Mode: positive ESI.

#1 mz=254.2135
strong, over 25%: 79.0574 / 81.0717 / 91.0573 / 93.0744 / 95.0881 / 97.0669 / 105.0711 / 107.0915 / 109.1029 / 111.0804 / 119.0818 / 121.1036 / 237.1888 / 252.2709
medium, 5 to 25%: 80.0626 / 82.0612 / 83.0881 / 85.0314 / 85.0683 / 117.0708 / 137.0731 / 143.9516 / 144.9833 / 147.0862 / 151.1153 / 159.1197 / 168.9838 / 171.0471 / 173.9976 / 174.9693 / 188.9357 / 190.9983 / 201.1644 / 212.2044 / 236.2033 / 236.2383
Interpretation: Ion formula probably C15H28NO2+. Some main peaks are unassigned, so the spectrum may be mixed. Retention time: 156 s.

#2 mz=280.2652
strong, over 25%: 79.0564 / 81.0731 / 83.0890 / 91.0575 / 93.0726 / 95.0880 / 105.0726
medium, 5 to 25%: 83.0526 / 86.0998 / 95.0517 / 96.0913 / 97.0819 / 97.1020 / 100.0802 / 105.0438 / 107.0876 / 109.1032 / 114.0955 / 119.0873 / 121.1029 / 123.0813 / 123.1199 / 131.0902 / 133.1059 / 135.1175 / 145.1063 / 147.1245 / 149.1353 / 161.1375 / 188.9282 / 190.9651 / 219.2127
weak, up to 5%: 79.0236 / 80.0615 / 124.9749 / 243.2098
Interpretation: Ion formula probably C18H34NO+. This scan alone may not settle the call. Some main peaks are unassigned, so the spectrum may be mixed. Retention time: 169 s.

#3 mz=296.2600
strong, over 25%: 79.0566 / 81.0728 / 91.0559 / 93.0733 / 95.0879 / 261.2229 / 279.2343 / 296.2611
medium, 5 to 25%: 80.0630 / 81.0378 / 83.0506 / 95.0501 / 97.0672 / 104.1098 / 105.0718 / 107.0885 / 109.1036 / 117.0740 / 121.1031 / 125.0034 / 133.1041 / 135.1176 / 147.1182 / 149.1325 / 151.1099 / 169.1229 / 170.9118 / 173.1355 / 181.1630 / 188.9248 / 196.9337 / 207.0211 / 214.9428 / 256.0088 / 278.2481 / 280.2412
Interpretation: Ion formula probably C18H34NO2+. This scan alone may not settle the call. Some main peaks are unassigned, so the spectrum may be mixed. Retention time: 169 s.

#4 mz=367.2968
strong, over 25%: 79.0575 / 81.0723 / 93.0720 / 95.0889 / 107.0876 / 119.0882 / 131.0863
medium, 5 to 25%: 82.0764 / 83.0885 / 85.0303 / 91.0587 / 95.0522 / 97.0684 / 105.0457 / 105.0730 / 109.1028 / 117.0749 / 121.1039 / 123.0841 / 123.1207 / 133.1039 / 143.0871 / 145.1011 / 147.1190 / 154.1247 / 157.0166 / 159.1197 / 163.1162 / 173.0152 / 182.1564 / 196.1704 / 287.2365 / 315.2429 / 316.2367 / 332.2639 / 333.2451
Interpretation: Ion formula probably C26H39O+. The call may need more than this one scan. Some main peaks are unassigned, so the spectrum may be mixed. Retention time: 154 s.

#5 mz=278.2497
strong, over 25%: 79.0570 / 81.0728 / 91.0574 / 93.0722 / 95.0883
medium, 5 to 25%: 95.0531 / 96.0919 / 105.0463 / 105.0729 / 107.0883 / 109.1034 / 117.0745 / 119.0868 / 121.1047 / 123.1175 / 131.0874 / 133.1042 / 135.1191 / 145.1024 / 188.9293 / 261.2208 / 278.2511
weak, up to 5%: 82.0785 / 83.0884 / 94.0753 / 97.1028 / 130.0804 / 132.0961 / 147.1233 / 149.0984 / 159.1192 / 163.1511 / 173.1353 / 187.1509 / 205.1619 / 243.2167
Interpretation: Composition C18H32NO+; not identified further. Some main peaks are unassigned, so the spectrum may be mixed. Retention time: 162 s.

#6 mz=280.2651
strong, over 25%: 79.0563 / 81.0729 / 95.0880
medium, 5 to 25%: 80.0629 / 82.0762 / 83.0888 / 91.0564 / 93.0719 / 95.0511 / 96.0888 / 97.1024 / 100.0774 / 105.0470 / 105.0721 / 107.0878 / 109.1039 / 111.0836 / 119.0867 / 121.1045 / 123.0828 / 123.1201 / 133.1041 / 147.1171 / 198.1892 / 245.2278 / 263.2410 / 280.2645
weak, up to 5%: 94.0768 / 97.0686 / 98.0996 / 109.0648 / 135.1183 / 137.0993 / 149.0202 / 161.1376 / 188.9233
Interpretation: Ion formula probably C18H34NO+. This scan alone may not settle the call. Some main peaks are unassigned, so the spectrum may be mixed. Retention time: 168 s.

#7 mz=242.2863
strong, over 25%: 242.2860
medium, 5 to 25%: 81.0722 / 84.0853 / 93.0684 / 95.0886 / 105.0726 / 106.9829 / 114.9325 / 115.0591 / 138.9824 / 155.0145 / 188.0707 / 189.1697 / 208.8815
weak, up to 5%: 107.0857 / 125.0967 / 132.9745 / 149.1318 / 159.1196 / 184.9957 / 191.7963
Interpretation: Ion formula probably C16H36N+. This scan alone may not settle the call. Retention time: 164 s.

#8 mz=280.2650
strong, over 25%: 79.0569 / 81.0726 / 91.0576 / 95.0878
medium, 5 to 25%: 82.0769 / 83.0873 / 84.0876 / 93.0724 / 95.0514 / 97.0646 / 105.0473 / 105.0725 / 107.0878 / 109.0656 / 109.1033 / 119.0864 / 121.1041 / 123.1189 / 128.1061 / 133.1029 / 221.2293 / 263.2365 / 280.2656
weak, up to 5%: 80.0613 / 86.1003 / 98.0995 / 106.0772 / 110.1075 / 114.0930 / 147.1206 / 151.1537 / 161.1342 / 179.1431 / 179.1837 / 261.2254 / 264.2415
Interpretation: Ion formula probably C18H34NO+. This scan alone may not settle the call. Some main peaks are unassigned, so the spectrum may be mixed. Retention time: 165 s.

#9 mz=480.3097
strong, over 25%: 339.2905 [C21H39O3+ (loss of C2H8NO4P)]
medium, 5 to 25%: 79.0577 / 81.0725 / 83.0890 / 86.0992 / 93.0716 [C7H9+] / 95.0877 / 98.9874 / 104.1094 / 107.0880 / 125.0015 [C2H6O4P+] / 184.0751 / 308.2948 [C20H38NO+ (loss of C3H9O6P)] / 340.2943 / 462.2997 [C23H45NO6P+ (loss of H2O)] / 480.3077 [precursor]
weak, up to 5%: 84.0935 / 97.0682 / 97.1038 / 98.0629 / 105.0694 / 109.1033 / 116.9965 / 121.1030 / 123.1180 / 124.0164 / 139.1143 / 216.0646 / 247.2443 / 265.2571 / 309.3026 / 337.2726 [C21H37O3+ (loss of C2H10NO4P)] / 341.2733
Interpretation: Composition C23H47NO7P+; not identified further. Class: Glycerophospholipids. This scan alone may not settle the call. Retention time: 168 s.

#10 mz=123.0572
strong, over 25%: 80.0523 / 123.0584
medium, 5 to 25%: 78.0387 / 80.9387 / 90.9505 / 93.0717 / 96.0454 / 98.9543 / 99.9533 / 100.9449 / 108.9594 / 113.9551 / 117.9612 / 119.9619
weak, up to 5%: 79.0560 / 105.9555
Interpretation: Neutral losses: HCN to 96.0454, HNCO to 80.0523. No formula scored well. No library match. Retention time: 155 s.

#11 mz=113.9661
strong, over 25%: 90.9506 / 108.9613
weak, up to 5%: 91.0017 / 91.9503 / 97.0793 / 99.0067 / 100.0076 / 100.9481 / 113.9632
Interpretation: Likely inorganic or metal-containing ion. This scan alone may not settle the call. Retention time: 153 s.

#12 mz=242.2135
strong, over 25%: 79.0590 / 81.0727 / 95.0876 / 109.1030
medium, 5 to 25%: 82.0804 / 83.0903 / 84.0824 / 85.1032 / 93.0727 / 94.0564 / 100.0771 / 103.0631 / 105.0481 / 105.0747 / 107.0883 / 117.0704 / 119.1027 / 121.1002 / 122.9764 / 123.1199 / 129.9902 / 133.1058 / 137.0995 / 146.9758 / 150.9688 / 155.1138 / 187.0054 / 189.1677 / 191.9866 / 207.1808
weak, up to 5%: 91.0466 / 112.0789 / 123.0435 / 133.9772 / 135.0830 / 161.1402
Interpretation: Composition C14H28NO2+; not identified further. Some main peaks are unassigned, so the spectrum may be mixed. Retention time: 157 s.

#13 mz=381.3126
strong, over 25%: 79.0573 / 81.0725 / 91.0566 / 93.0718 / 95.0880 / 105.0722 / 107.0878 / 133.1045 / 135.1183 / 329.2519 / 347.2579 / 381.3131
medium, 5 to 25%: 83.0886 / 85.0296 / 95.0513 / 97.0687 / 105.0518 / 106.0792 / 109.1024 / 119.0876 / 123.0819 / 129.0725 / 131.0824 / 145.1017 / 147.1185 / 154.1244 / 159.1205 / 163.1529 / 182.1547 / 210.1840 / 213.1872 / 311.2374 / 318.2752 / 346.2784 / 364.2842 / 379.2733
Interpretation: Ion formula probably C22H41N2O3+. This scan alone may not settle the call. Some main peaks are unassigned, so the spectrum may be mixed. Retention time: 157 s.

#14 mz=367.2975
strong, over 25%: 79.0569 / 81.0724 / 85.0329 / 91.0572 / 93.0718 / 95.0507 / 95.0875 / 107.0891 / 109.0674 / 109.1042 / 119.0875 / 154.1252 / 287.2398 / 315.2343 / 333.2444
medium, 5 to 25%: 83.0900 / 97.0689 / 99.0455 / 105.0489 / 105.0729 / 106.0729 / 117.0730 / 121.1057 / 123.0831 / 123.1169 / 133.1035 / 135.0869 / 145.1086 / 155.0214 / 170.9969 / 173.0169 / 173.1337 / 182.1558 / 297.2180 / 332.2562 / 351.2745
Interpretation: No formula scored well. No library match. Retention time: 156 s.

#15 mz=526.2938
strong, over 25%: 79.0572 / 86.0989 / 91.0561 / 93.0718 / 105.0729 / 125.0029 / 131.0872 [C10H11+] / 184.0760 [C12H10NO+] / 385.2765 [C25H37O3+ (loss of C2H8NO4P)]
medium, 5 to 25%: 77.0423 / 81.0721 / 82.0749 / 87.1015 / 95.0519 / 95.0881 / 98.9863 / 104.1099 / 105.0474 / 107.0901 / 109.0662 [C7H9O+] / 117.0750 / 119.0898 / 123.0834 / 127.0063 / 129.0735 / 133.1068 / 135.1187 [C10H15+] / 145.1044 / 147.0851 / 153.1411 / 169.1038 / 171.1176 [C13H15+] / 185.0773 / 186.0787 / 386.2743 / 387.2888 [C25H39O3+ (loss of C2H6NO4P)]
Interpretation: Composition C27H45NO7P+; not identified further. Retention time: 163 s.

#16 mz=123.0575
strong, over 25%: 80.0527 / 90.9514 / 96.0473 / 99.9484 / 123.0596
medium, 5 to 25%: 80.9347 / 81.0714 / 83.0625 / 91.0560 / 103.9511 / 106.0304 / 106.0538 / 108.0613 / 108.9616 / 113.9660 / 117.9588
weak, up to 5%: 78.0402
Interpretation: Neutral losses: HCN to 96.0473, HNCO to 80.0527. No formula scored well. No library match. Retention time: 156 s.

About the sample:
MS platform: maXis
Preparation in this study: Tissue homogenized with a bead in 50% methanol (aqueous), then 3:1 dichloromethane:methanol (organic). Kinetex C8 column, water/acetonitrile with 0.1% formic acid, maXis Impact HD QTOF, positive mode, data-dependent MS/MS.
Run details: run type: pooled QC
Dataset: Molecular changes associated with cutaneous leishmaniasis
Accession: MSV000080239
